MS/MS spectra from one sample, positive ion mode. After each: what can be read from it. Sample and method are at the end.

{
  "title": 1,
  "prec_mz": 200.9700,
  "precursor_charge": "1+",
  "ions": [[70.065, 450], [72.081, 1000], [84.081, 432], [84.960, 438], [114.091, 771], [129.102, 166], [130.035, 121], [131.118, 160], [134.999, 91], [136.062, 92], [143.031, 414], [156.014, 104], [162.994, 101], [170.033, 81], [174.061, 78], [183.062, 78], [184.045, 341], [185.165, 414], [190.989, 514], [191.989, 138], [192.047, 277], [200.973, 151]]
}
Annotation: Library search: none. No formula scored well. tR 0.2 min.

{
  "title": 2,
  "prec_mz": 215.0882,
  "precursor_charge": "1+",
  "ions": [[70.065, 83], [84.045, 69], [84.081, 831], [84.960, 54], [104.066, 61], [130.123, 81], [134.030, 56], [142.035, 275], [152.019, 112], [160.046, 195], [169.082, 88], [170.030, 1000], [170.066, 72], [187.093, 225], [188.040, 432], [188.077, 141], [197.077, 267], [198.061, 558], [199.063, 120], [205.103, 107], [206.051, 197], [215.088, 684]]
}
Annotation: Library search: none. No formula scored well. Mass differences fit NH3 to 198.061, H2O to 197.077, CO to 187.093, C2H7N to 170.030. tR 0.2 min.

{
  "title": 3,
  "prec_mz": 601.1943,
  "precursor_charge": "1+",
  "ions": [[277.089, 1000, "C9H18NaO8+"], [278.093, 105], [347.094, 73, "C12H20NaO10+"], [601.195, 575, "C21H38NaO18+ (precursor)"]]
}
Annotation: Likely formula C21H38O18 ([M+Na]+, ion C21H38NaO18+). Class: Glycerolipids. tR 0.3 min.

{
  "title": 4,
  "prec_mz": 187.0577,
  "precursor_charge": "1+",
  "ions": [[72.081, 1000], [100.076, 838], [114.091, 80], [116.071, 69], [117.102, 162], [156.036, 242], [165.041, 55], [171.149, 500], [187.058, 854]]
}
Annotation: Ion formula C6H12NaO5+; adduct and structure open. Another ion of the same compound would help confirm this. Much of the strong signal is not assigned to this ion. tR 0.3 min.

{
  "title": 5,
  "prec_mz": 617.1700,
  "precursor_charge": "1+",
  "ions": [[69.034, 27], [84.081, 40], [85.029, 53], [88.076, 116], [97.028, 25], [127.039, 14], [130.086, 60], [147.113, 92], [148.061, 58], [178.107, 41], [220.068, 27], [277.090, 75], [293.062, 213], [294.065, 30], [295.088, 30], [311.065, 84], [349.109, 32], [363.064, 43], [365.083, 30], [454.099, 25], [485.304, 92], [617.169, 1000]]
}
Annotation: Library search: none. No formula scored well. Mass differences fit C12H20O10 to 293.062. Fragments with one fitting formula: 147.113 C6H15N2O2+, 88.076 C4H10NO+, 85.029 C4H5O2+, 84.081 C5H10N+, 69.034 C4H5O+. Commonly read as 84.081 (lysine or pipecolate immonium), though other structures fit. tR 0.3 min.

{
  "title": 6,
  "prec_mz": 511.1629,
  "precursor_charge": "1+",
  "ions": [[187.058, 8, "C6H12NaO5+"], [220.068, 15], [258.095, 24], [277.089, 113, "C9H18NaO8+"], [419.117, 7], [511.163, 1000, "C18H32NaO15+ (precursor)"]]
}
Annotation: Best ion formula, uncertain: C18H32NaO15+. tR 0.3 min.

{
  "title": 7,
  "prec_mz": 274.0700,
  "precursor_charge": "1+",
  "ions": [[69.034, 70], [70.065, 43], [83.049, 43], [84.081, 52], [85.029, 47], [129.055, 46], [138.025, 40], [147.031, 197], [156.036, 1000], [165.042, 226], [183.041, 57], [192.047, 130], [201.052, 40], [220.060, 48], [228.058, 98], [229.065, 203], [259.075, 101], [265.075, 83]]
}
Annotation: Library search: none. No formula scored well. Fragments with one fitting formula: 84.081 C5H10N+, 69.034 C4H5O+. tR 0.3 min.

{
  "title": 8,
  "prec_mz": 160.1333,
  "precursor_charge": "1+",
  "ions": [[55.055, 74, "C4H7+"], [60.081, 263, "C3H10N+"], [70.065, 56, "C4H8N+ (C4H10O2 lost)"], [83.049, 51, "C5H7O+ (C3H11NO lost)"], [90.055, 27, "C3H8NO2+ (C5H10 lost)"], [94.026, 21], [96.024, 19], [101.008, 24], [101.060, 396, "C5H9O2+ (C3H9N lost)"], [102.063, 21], [113.071, 27], [117.029, 37], [119.019, 33], [126.034, 20], [130.037, 29], [130.086, 20, "C6H12NO2+ (C2H6 lost)"], [133.034, 21], [139.042, 130], [140.041, 25], [148.047, 341], [149.046, 66], [160.133, 1000, "C8H18NO2+ (precursor)"]]
}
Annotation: Ion formula C8H18NO2+; adduct and structure open. This scan alone may not settle the call. tR 0.3 min.

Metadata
Sample origin: Rattus norvegicus
Mass spectrometer: Q Exactive
Run details: material: feces
Project: ONR RatStudy
Repository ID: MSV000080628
